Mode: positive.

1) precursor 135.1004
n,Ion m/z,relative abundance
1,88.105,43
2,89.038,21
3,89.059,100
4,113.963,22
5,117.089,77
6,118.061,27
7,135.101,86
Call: C6H15O3+; most likely C6H14O3 as [M+H]+. No structure assigned. Retention time: 0.8 min.

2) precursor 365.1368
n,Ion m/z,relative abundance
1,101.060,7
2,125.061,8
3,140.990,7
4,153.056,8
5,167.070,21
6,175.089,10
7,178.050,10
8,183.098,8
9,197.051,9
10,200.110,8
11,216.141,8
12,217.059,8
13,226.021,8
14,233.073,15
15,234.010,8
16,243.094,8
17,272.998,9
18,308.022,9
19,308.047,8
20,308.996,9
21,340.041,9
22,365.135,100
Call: Best ion formula, uncertain: C20H22NaO5+. Another ion of the same compound would help confirm this. Retention time: 0.8 min.

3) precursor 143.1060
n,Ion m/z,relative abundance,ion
1,77.057,5,
2,83.047,3,
3,83.082,10,
4,85.027,7,C4H5O2+
5,85.064,18,C5H9O+
6,86.066,4,
7,97.065,3,
8,97.100,11,C7H13+
9,99.942,6,
10,101.020,4,
11,107.085,15,C8H11+
12,108.092,6,
13,113.025,4,
14,115.074,7,
15,125.062,6,
16,125.095,70,C8H13O+
17,125.985,4,
18,126.098,8,
19,127.036,4,
20,127.074,4,
21,143.106,100,precursor
Call: C8H15O2+; most likely C8H14O2 as [M+H]+. No structure assigned. A better scan would help confirm this. Retention time: 0.8 min.
Chance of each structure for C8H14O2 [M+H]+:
  CCCC1CCCC(=O)O1, p=0.15
  gamma-Octanolactone, CCCCC1CCC(=O)O1, p=0.09
  4,6-dimethyloxepan-2-one, CC1COC(=O)CC(C)C1, p=0.07
  none of these, p=0.69

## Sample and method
Sample origin: Homo sapiens
Acquired on: maXis
Preparation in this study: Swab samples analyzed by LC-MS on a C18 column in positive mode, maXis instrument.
Material: skin swab, head
Method: C18 column, positive mode, maXis
Data set: Surferbiome London
